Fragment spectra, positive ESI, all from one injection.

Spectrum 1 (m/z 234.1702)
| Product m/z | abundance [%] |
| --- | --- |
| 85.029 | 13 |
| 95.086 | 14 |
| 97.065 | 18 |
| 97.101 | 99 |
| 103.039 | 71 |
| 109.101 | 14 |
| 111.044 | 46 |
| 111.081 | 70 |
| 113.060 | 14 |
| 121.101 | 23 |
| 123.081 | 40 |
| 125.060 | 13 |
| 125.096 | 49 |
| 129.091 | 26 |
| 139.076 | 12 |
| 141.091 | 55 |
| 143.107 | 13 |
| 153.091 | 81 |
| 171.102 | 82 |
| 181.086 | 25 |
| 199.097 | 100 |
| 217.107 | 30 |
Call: Ion C11H24NO4+, likely [M+NH4]+ of C11H20O4; structure open. Estimated probability 0.93. RT 2.2 min.
Assigned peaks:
85.029 C4H5O2+
95.086 C7H11+
97.065 C6H9O+
97.101 C7H13+
103.039 C4H7O3+
109.101 C8H13+
111.044 C6H7O2+
111.081 C7H11O+
113.060 C6H9O2+
121.101 C9H13+
125.060 C7H9O2+
125.096 C8H13O+
129.091 C7H13O2+
139.076 C8H11O2+
141.091 C8H13O2+
143.107 C8H15O2+
153.091 C9H13O2+
171.102 C9H15O3+

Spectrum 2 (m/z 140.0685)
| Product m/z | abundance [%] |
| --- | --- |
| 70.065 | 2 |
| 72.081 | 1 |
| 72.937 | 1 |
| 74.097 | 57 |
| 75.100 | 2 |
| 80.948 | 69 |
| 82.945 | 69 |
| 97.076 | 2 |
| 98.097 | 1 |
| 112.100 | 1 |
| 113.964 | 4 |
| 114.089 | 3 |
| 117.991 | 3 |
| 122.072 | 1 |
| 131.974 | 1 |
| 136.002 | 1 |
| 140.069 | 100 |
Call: The ion is C5H11NNaO2+. Another ion of the same compound would help confirm this. Some main peaks are unassigned, so the spectrum may be mixed. RT 0.2 min.

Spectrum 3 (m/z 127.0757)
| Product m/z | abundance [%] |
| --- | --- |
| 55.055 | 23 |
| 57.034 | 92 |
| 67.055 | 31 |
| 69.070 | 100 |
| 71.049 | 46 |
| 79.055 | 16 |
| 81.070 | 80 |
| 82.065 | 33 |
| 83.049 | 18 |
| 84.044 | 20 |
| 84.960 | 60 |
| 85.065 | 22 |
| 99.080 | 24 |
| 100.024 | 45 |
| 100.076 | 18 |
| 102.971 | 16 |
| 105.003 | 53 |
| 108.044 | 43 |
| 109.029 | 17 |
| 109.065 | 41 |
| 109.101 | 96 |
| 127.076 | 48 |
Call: Ion C7H11O2+, likely [M+H]+ of C7H10O2; structure open. Estimated probability 0.88. RT 3.0 min.
Assigned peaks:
55.055 C4H7+
57.034 C3H5O+
67.055 C5H7+
69.070 C5H9+
71.049 C4H7O+
79.055 C6H7+
81.070 C6H9+
83.049 C5H7O+
85.065 C5H9O+
99.080 C6H11O+
109.065 C7H9O+
127.076 C7H11O2+ precursor

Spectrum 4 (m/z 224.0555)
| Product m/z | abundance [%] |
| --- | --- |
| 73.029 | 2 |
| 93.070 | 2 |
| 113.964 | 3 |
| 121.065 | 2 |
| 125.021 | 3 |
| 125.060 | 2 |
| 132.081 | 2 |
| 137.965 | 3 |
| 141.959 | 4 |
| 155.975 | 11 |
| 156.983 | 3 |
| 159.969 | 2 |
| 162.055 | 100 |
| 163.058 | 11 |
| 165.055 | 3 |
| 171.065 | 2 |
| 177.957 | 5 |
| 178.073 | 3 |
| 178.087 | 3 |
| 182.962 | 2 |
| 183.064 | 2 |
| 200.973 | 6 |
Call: Ion C10H10NO5+, likely [M+H]+ of C10H9NO5; structure open. Likely class: Indoles and derivatives. Estimated probability 0.78. RT 0.5 min.
Assigned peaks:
162.055 C9H8NO2+
Ranked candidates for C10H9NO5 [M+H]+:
0.40 2,3-dihydro-3,5-dihydroxy-2-oxo-3-indoleacetic acid, O=C(O)CC1(O)C(=O)Nc2ccc(O)cc21
0.05 CC1(OC(=O)O)CC2=CC(=O)C(=O)C=C2N1
0.04 4,6-dihydroxy-2-oxo-1,3-dihydroquinoline-4-carboxylic acid, O=C1CC(O)(C(=O)O)c2cc(O)ccc2N1
0.51 something else

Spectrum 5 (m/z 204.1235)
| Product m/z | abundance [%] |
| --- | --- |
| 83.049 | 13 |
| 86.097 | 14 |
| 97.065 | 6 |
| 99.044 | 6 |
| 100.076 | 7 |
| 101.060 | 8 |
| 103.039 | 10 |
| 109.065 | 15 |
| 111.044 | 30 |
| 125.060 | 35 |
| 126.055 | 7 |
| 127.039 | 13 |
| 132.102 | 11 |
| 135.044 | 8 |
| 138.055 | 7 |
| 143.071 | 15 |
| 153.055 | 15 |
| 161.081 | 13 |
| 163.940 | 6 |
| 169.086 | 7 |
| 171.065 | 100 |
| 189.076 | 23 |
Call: Ion C9H18NO4+, likely [M+NH4]+ of C9H14O4; structure open. Estimated probability 0.84. RT 0.6 min.
Assigned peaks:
83.049 C5H7O+
97.065 C6H9O+
99.044 C5H7O2+
101.060 C5H9O2+
103.039 C4H7O3+
109.065 C7H9O+
111.044 C6H7O2+
125.060 C7H9O2+
127.039 C6H7O3+
143.071 C7H11O3+
161.081 C7H13O4+
169.086 C9H13O3+

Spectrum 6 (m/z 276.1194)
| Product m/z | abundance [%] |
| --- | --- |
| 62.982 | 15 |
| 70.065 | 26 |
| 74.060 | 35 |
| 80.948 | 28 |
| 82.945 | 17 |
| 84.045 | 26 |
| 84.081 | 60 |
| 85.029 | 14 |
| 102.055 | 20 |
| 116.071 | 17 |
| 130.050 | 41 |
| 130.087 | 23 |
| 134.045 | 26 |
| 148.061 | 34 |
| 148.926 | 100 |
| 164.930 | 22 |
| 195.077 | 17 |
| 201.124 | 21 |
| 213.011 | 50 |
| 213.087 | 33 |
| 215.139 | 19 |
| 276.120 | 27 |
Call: The ion is C10H18N3O6+. Likely class: Carboxylic acids and derivatives. A better scan would help confirm this. Estimated probability 0.92. RT 0.3 min.
Assigned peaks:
70.065 C4H8N+
74.060 C3H8NO+
84.045 C4H6NO+
84.081 C5H10N+
85.029 C4H5O2+
102.055 C4H8NO2+
116.071 C5H10NO2+
130.050 C5H8NO3+
130.087 C6H12NO2+
134.045 C4H8NO4+
148.061 C5H10NO4+
195.077 C9H11N2O3+
201.124 C9H17N2O3+
213.087 C9H13N2O4+
276.120 C10H18N3O6+ precursor

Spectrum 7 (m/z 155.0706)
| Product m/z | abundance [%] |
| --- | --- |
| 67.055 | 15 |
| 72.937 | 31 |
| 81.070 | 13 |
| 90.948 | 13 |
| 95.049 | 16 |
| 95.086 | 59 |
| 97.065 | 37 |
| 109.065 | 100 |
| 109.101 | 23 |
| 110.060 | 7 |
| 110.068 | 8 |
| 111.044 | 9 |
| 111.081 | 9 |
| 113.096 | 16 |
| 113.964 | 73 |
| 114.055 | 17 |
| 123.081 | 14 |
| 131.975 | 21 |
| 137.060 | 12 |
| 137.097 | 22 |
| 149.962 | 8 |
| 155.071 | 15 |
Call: Ion C8H11O3+, likely [M+H]+ of C8H10O3; structure open. Estimated probability 0.74. RT 2.6 min.
Assigned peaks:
67.055 C5H7+
81.070 C6H9+
95.049 C6H7O+
97.065 C6H9O+
109.065 C7H9O+
111.044 C6H7O2+
111.081 C7H11O+
137.060 C8H9O2+
155.071 C8H11O3+ precursor

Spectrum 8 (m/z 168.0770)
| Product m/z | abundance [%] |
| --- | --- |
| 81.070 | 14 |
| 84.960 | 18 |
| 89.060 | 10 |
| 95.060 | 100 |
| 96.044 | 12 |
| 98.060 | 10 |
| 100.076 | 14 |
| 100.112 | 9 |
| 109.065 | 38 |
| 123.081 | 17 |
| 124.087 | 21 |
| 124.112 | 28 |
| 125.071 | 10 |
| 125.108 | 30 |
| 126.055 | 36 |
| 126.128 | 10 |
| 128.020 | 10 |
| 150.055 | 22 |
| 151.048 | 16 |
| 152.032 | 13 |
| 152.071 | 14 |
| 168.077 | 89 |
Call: Tentatively Spinacine, O=C(O)C1Cc2[nH]cnc2CN1 (C7H9N3O2, [M+H]+). RT 0.3 min.

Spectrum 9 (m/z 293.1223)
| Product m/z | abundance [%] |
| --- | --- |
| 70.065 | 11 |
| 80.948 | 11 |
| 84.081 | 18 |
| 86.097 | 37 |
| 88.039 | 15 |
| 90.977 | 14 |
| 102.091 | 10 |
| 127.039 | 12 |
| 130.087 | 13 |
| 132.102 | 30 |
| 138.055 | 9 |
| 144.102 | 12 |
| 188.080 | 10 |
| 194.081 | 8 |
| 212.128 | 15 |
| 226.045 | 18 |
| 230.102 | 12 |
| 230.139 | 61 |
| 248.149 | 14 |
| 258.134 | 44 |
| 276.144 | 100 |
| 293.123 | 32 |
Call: Ion C11H18N4NaO4+, likely [M+Na]+ of C11H18N4O4; structure open. Likely class: Carboxylic acids and derivatives. Another ion of the same compound would help confirm this. Estimated probability 0.90. RT 0.3 min.
Assigned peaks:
70.065 C4H8N+
84.081 C5H10N+
86.097 C5H12N+
88.039 C3H6NO2+
102.091 C5H12NO+
127.039 C6H7O3+
130.087 C6H12NO2+
132.102 C6H14NO2+
138.055 C7H8NO2+
144.102 C7H14NO2+
188.080 C8H11N3NaO+
194.081 C10H12NO3+
293.123 C11H18N4NaO4+ precursor

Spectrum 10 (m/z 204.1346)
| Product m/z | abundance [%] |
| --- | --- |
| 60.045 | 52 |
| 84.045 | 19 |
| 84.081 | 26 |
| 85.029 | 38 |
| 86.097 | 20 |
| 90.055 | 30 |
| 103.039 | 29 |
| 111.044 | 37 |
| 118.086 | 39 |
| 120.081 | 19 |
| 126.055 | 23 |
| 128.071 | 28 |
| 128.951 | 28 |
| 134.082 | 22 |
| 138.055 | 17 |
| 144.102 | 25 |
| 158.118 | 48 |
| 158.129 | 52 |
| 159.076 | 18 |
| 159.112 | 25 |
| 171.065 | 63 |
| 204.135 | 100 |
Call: Ion formula probably C8H18N3O3+. Another ion of the same compound would help confirm this. Estimated probability 0.89. RT 0.3 min.
Assigned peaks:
60.045 C2H6NO+
84.045 C4H6NO+
84.081 C5H10N+
85.029 C4H5O2+
86.097 C5H12N+
90.055 C3H8NO2+
103.039 C4H7O3+
111.044 C6H7O2+
118.086 C5H12NO2+
126.055 C6H8NO2+
128.071 C6H10NO2+
134.082 C5H12NO3+
144.102 C7H14NO2+
158.129 C7H16N3O+
159.076 C6H11N2O3+
159.112 C7H15N2O2+
204.135 C8H18N3O3+ precursor

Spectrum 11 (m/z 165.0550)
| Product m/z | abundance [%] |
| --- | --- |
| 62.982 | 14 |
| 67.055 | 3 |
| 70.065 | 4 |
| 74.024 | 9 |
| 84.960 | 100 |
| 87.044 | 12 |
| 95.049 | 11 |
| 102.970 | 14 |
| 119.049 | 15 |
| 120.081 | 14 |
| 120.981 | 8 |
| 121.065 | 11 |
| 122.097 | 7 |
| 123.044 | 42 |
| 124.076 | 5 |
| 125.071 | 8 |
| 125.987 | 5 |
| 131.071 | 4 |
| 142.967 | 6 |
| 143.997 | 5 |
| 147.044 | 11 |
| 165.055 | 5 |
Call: Precursor loses H2O to 147.044, C2H2O to 123.044, CO2 to 121.065, CH2O2 to 119.049. By mass alone: 123.044 C7H7O2+, 121.065 C8H9O+, 95.049 C6H7O+, 87.044 C4H7O2+. RT 0.4 min.

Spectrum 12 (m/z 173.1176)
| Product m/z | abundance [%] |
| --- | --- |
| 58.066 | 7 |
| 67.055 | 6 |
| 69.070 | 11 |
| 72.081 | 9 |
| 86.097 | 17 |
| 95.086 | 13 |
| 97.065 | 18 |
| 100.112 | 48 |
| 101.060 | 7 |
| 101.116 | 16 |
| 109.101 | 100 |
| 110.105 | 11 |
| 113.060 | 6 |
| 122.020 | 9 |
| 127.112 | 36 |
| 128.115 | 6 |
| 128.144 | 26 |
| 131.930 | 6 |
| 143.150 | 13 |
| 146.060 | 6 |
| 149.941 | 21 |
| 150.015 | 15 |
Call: Precursor loses CH2O2 to 127.112, CH2O2 + H2O to 109.101. By mass alone: 127.112 C8H15O+, 113.060 C6H9O2+, 109.101 C8H13+, 101.060 C5H9O2+, 100.112 C6H14N+, 97.065 C6H9O+, 95.086 C7H11+, 69.070 C5H9+, 67.055 C5H7+. RT 3.1 min.

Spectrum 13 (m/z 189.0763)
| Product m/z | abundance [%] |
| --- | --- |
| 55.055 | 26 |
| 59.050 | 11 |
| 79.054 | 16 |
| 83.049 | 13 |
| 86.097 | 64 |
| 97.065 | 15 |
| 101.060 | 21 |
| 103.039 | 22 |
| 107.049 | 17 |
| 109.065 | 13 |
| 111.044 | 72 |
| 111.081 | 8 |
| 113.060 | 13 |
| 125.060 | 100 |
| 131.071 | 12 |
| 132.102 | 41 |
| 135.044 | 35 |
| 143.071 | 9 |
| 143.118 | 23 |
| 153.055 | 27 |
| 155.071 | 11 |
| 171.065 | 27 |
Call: Precursor loses H2O to 171.065, 2 H2O to 153.055, 3 H2O to 135.044, CH2O2 + H2O to 125.060. By mass alone: 155.071 C8H11O3+, 143.071 C7H11O3+, 131.071 C6H11O3+, 125.060 C7H9O2+, 113.060 C6H9O2+, 111.081 C7H11O+, 111.044 C6H7O2+, 109.065 C7H9O+, 103.039 C4H7O3+, 101.060 C5H9O2+, 97.065 C6H9O+, 83.049 C5H7O+, 79.054 C6H7+, 59.050 C3H7O+, 55.055 C4H7+. RT 0.6 min.

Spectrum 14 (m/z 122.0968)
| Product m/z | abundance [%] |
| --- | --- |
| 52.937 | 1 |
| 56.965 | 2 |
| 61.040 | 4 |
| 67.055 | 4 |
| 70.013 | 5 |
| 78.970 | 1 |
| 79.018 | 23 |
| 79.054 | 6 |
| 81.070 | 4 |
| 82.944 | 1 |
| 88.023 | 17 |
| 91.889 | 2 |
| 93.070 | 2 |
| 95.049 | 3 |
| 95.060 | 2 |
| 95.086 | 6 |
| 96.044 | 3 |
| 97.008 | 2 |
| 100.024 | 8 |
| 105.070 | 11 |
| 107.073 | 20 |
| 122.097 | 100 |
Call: Ion formula probably C8H12N+. This spectrum alone may not be enough to confirm it. RT 1.4 min.

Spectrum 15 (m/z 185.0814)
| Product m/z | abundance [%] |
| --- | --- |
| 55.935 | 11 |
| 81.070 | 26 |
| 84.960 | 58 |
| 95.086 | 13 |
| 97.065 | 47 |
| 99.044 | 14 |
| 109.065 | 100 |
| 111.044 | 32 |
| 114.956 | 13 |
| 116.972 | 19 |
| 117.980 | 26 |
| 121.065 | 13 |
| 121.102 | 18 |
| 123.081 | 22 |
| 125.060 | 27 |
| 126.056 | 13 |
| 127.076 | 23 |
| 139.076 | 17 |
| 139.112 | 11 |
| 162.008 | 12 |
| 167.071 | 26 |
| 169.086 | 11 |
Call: Ion C9H13O4+, likely [M+H]+ of C9H12O4; structure open. Estimated probability 0.79. RT 2.5 min.
Assigned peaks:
81.070 C6H9+
95.086 C7H11+
97.065 C6H9O+
99.044 C5H7O2+
109.065 C7H9O+
111.044 C6H7O2+
121.065 C8H9O+
125.060 C7H9O2+
127.076 C7H11O2+
139.076 C8H11O2+
167.071 C9H11O3+

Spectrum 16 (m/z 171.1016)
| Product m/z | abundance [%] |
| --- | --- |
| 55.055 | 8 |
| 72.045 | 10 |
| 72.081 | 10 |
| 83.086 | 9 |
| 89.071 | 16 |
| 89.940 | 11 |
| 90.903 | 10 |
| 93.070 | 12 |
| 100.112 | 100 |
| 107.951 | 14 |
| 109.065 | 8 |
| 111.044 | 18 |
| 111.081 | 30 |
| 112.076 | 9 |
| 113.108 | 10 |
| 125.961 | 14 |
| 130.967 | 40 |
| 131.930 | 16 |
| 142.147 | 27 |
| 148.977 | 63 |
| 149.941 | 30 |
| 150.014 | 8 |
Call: Ion formula probably C9H15O3+. Another ion of the same compound would help confirm this. Some main peaks are unassigned, so the spectrum may be mixed. RT 1.0 min.

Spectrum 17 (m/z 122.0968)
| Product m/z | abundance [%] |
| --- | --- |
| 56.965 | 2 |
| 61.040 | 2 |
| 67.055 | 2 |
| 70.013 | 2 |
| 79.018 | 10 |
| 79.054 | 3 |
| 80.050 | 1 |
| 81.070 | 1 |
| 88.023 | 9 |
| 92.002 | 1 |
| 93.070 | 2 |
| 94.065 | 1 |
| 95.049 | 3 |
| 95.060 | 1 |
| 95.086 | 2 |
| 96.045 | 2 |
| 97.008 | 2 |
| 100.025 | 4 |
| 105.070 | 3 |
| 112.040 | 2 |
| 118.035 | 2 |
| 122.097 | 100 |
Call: The ion is C8H12N+. A better scan would help confirm this. RT 0.4 min.

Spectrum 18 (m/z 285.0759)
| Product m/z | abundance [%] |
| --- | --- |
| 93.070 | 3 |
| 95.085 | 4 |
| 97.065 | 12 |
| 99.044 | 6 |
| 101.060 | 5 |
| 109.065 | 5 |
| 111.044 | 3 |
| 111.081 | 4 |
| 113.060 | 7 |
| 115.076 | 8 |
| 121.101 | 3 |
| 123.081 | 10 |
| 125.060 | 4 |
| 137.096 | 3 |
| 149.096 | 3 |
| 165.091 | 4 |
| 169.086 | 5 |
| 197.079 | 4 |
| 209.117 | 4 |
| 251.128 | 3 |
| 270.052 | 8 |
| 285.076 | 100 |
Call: Ion C16H13O5+, likely [M+H]+ of C16H12O5; structure open. RT 3.1 min.

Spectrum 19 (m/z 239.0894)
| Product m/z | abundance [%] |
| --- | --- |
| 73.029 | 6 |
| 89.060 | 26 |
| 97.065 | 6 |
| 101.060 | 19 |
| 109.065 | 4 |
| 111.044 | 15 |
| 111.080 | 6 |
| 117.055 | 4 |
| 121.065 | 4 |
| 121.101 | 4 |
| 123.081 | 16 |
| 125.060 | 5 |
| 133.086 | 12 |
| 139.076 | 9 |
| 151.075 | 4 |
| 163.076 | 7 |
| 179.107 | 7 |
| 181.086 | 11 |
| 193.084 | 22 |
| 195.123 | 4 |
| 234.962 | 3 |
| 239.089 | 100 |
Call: Ion formula probably C10H16NaO5+. A better scan would help confirm this. Estimated probability 0.73. RT 2.3 min.
Assigned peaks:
73.029 C3H5O2+
89.060 C4H9O2+
97.065 C6H9O+
101.060 C5H9O2+
109.065 C7H9O+
111.044 C6H7O2+
111.080 C7H11O+
117.055 C5H9O3+
121.065 C8H9O+
121.101 C9H13+
125.060 C7H9O2+
133.086 C6H13O3+
139.076 C8H11O2+
151.075 C9H11O2+
163.076 C10H11O2+
181.086 C10H13O3+
193.084 C9H14NaO3+
239.089 C10H16NaO5+ precursor

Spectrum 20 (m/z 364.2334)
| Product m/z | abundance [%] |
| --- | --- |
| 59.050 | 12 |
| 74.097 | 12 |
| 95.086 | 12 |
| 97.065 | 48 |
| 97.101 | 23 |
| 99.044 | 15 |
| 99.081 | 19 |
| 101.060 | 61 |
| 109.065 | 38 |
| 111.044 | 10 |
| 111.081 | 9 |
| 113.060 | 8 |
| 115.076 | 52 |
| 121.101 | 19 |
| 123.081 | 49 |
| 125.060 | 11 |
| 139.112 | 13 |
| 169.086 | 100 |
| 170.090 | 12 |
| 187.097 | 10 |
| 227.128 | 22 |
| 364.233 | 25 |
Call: Ion C17H34NO7+, likely [M+NH4]+ of C17H30O7; structure open. Estimated probability 0.88. RT 3.0 min.
Assigned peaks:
59.050 C3H7O+
95.086 C7H11+
97.065 C6H9O+
97.101 C7H13+
99.044 C5H7O2+
99.081 C6H11O+
101.060 C5H9O2+
109.065 C7H9O+
111.044 C6H7O2+
111.081 C7H11O+
113.060 C6H9O2+
115.076 C6H11O2+
121.101 C9H13+
125.060 C7H9O2+
139.112 C9H15O+
169.086 C9H13O3+
187.097 C9H15O4+
364.233 C17H34NO7+ precursor

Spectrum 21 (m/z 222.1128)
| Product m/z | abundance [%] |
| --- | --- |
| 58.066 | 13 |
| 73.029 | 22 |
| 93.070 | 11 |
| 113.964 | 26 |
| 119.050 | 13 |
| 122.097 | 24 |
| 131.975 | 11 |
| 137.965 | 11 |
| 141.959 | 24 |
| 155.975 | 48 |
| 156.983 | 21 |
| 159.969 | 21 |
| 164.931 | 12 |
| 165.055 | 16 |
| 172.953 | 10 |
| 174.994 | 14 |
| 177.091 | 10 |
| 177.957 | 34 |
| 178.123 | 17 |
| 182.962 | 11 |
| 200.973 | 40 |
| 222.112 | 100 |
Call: Ion formula probably C12H16NO3+. Some main peaks are unassigned, so the spectrum may be mixed. RT 0.8 min.

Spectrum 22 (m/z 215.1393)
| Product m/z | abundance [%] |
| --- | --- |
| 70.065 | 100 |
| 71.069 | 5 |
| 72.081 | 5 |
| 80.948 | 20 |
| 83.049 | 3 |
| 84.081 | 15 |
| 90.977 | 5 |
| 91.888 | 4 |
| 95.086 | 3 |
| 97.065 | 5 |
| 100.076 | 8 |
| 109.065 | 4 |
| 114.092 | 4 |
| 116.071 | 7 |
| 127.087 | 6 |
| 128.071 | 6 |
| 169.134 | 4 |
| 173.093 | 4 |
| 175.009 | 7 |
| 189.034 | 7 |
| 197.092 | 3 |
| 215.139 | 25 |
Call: Ion C10H19N2O3+, likely [M+H]+ of C10H18N2O3; structure open. Likely class: Carboxylic acids and derivatives. Estimated probability 0.84. RT 0.4 min.
Assigned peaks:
70.065 C4H8N+
72.081 C4H10N+
84.081 C5H10N+
97.065 C6H9O+
100.076 C5H10NO+
116.071 C5H10NO2+
127.087 C6H11N2O+
128.071 C6H10NO2+
169.134 C9H17N2O+
173.093 C7H13N2O3+
215.139 C10H19N2O3+ precursor

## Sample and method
Organism or sample type: Mus musculus
Instrument: Q Exactive
Preparation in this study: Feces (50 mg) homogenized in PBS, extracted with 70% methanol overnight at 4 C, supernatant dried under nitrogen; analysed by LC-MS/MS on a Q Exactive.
Material: feces
Dataset: Mono-Colonized GF Reporter Mice
Repository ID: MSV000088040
